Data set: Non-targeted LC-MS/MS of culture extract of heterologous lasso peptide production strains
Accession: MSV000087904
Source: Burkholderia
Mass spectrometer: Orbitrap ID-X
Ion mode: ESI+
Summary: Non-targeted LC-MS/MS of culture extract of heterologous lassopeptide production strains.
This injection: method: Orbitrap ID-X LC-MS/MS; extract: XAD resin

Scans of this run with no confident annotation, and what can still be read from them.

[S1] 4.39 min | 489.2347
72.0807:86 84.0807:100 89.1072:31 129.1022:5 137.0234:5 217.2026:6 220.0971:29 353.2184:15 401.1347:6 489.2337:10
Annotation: Assigned ions: 220.0971 C12H14NO3+, 89.1072 C4H13N2+, 84.0807 C5H10N+, 72.0807 C4H10N+. [M+H]+ of C24H32N4O7, probably Cepaciachelin, NCCCCNC(=O)C(CCCCNC(=O)c1cccc(O)c1O)NC(=O)c1cccc(O)c1O. Confidence 0.73.
Candidates for C24H32N4O7 [M+H]+, with the chance of each: Cepaciachelin, NCCCCNC(=O)C(CCCCNC(=O)c1cccc(O)c1O)NC(=O)c1cccc(O)c1O (0.73) | not listed (0.27)

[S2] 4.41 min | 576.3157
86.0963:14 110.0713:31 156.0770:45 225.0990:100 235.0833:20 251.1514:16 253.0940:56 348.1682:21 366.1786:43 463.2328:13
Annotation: Best ion formula, uncertain: C27H42N7O7+. Another ion of the same compound would help confirm this. Confidence 0.53.

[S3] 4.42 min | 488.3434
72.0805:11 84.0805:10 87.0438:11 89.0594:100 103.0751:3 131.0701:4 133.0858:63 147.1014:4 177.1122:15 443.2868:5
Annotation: Assigned ions: 443.2868 C20H43O10+, 177.1122 C8H17O4+, 147.1014 C7H15O3+, 89.0594 C4H9O2+, 87.0438 C4H7O2+. C22H50NO10+; most likely C22H46O10 as [M+NH4]+. No structure assigned. Confidence 0.76.

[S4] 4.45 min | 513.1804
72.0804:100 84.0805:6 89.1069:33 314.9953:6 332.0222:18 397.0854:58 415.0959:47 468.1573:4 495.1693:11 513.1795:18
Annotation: Neutral losses: H2O to 495.1693. Small ions: 89.1069 C4H13N2+, 84.0805 C5H10N+, 72.0804 C4H10N+.

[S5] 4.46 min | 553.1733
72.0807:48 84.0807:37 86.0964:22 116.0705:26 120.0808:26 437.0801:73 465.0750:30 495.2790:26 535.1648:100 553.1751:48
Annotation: Small ions: 116.0705 C5H10NO2+, 84.0807 C5H10N+, 72.0807 C4H10N+.

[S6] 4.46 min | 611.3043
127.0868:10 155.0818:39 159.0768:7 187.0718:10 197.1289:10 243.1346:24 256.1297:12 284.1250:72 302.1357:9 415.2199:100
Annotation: Peaks explained: 415.2199 C18H31N4O7+, 284.1250 C12H18N3O5+, 256.1297 C11H18N3O4+, 155.0818 C7H11N2O2+. C27H43N6O10+; most likely C27H42N6O10 as [M+H]+. No structure assigned. Confidence 0.75.

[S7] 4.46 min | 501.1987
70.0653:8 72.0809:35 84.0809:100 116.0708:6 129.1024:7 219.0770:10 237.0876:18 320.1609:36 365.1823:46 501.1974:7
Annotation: Small ions: 84.0809 C5H10N+, 72.0809 C4H10N+, 70.0653 C4H8N+. Ranked ion formulas (unconfirmed): C24H29N4O8+, score 0.23.

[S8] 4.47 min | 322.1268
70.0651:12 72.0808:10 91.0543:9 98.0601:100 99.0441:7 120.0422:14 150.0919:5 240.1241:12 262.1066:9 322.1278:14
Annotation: Small ions: 98.0601 C5H8NO+, 72.0808 C4H10N+, 70.0651 C4H8N+.

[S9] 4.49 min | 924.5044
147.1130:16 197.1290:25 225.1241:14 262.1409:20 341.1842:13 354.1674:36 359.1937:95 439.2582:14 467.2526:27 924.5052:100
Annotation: Best ion formula, uncertain: C42H70N9O14+. Another ion of the same compound would help confirm this. Confidence 0.58.

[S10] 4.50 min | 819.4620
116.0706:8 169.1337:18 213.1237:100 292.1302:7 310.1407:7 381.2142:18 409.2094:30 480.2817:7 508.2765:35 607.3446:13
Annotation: Fragment formulas: 607.3446 C29H47N6O8+, 213.1237 C10H17N2O3+, 169.1337 C9H17N2O+. Best ion formula, uncertain: C39H63N8O11+. Confidence 0.51.

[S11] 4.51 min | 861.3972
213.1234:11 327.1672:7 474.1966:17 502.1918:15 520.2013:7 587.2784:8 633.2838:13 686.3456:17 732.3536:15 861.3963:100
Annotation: Neutral losses: C5H7NO3 to 732.3536.

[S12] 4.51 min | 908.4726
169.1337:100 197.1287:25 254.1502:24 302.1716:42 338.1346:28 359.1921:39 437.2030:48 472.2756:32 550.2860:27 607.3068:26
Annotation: Small ions: 169.1337 C9H17N2O+.

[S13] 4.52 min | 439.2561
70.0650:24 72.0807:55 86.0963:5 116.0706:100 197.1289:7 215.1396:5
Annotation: Peaks explained: 215.1396 C10H19N2O3+, 197.1289 C10H17N2O2+, 116.0706 C5H10NO2+, 86.0963 C5H12N+, 72.0807 C4H10N+, 70.0650 C4H8N+. C21H35N4O6+; most likely C21H34N4O6 as [M+H]+. No structure assigned. Confidence 0.83.

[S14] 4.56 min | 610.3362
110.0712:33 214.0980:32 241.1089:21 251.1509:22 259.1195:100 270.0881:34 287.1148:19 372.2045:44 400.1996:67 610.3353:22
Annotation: Fragment formulas: 270.0881 C14H12N3O3+, 259.1195 C13H15N4O2+, 251.1509 C12H19N4O2+, 241.1089 C13H13N4O+, 214.0980 C12H12N3O+, 110.0712 C5H8N3+. C31H44N7O6+; most likely C31H43N7O6 as [M+H]+. No structure assigned. Confidence 0.86.

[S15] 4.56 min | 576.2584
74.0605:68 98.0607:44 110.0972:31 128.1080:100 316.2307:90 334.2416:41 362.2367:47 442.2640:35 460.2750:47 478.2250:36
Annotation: Small ions: 74.0605 C3H8NO+.

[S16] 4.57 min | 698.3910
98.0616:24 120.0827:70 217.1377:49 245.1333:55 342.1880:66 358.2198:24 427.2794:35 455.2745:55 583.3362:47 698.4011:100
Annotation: Best ion formula, uncertain: C35H52N7O8+. A better scan would help confirm this. Confidence 0.71.

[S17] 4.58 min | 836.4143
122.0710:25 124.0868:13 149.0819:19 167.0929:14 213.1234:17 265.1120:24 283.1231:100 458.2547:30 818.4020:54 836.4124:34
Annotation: Neutral losses: H2O to 818.4020. Small ions: 167.0929 C7H11N4O+, 149.0819 C7H9N4+, 122.0710 C6H8N3+.

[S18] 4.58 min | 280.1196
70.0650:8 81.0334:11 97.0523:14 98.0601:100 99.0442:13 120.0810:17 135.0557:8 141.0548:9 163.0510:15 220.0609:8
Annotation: Fragment formulas: 120.0810 C8H10N+, 99.0442 C5H7O2+, 98.0601 C5H8NO+, 81.0334 C5H5O+. Best ion formula, uncertain: C14H18NO5+. Confidence 0.63.

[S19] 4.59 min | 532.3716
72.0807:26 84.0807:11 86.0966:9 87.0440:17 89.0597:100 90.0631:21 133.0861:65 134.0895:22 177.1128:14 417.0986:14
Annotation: Assigned ions: 177.1128 C8H17O4+, 89.0597 C4H9O2+, 87.0440 C4H7O2+. Best ion formula, uncertain: C24H54NO11+. Confidence 0.73.

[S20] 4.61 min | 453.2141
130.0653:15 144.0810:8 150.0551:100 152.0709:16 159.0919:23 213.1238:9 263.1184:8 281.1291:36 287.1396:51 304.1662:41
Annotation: Peaks explained: 304.1662 C16H22N3O3+, 287.1396 C16H19N2O3+, 281.1291 C17H17N2O2+, 159.0919 C10H11N2+, 152.0709 C8H10NO2+, 150.0551 C8H8NO2+. Best ion formula, uncertain: C24H29N4O5+. Confidence 0.81.

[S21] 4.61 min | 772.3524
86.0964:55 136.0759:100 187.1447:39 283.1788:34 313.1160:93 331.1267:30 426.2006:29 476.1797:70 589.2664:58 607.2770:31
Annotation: Small ions: 136.0759 C8H10NO+, 86.0964 C5H12N+.

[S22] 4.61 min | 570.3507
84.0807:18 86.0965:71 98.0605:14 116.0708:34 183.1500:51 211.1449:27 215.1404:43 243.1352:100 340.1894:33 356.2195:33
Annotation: Main product ions: 211.1449 C11H19N2O2+, 183.1500 C10H19N2O+, 116.0708 C5H10NO2+, 86.0965 C5H12N+. Best ion formula, uncertain: C27H48N5O8+. Confidence 0.54.
Candidates for C27H47N5O8 [M+H]+, with the chance of each: CC(C)CC(NC(=O)C(CC(C)C)NC(=O)C1CCCN1C(=O)C(N)C(C)C)C(=O)NC(CCC(=O)O)C(=O)O (0.06) | CCC(C)C(N)C(=O)NC(CCC(=O)O)C(=O)NC(CC(C)C)C(=O)NC(C(=O)N1CCCC1C(=O)O)C(C)C (in silico) (0.05) | not listed (0.89)

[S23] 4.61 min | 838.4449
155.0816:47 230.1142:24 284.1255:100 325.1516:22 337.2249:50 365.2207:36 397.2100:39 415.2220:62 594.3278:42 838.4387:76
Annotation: Small ions: 155.0816 C7H11N2O2+.

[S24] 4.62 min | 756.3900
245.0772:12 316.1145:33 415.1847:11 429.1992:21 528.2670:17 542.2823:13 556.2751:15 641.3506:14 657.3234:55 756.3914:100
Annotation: Ranked ion formulas (unconfirmed): C34H59N3NaO14+, score 0.59. The first would be C34H59N3O14 as [M+Na]+. If C34H59N3NaO14+: assigned ions: 657.3234 C31H49N2O13+, 316.1145 C12H18N3O7+.

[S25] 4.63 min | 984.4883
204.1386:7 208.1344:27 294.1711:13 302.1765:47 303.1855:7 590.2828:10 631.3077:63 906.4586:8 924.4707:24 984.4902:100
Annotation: Unassigned.

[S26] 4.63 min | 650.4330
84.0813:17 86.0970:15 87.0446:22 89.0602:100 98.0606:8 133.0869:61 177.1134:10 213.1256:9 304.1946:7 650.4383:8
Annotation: Peaks explained: 89.0602 C4H9O2+, 87.0446 C4H7O2+. C29H64NO14+; most likely C29H60O14 as [M+NH4]+. No structure assigned. Confidence 0.83.

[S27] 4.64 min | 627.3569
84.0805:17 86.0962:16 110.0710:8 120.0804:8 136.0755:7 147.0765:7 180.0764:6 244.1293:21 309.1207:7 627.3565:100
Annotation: Small ions: 120.0804 C8H10N+, 86.0962 C5H12N+, 84.0805 C5H10N+.

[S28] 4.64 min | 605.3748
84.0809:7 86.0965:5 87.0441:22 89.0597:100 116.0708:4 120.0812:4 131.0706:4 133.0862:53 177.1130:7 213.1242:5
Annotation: Fragment formulas: 177.1130 C8H17O4+, 131.0706 C6H11O3+, 89.0597 C4H9O2+, 87.0441 C4H7O2+. Best ion formula, uncertain: C27H57O14+. Confidence 0.78.

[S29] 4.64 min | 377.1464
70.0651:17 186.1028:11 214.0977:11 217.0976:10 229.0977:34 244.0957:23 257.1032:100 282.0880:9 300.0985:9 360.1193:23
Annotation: Neutral losses: NH3 to 360.1193. Main product ions: 360.1193 C17H18N3O6+, 257.1032 C13H13N4O2+, 229.0977 C13H13N2O2+, 214.0977 C12H12N3O+, 186.1028 C11H12N3+, 70.0651 C4H8N+. [M+H]+ of C17H20N4O6, probably Riboflavin, Cc1cc2nc3c(=O)[nH]c(=O)nc-3n(CC(O)C(O)C(O)CO)c2cc1C. Confidence 0.81.
Candidates for C17H20N4O6 [M+H]+, with the chance of each: Riboflavin, Cc1cc2nc3c(=O)[nH]c(=O)nc-3n(CC(O)C(O)C(O)CO)c2cc1C (0.81) | not listed (0.19)

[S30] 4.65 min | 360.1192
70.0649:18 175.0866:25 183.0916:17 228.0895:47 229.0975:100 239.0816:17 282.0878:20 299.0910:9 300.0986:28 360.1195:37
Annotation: Best ion formula, uncertain: C17H18N3O6+. Another ion of the same compound would help confirm this. Confidence 0.75.
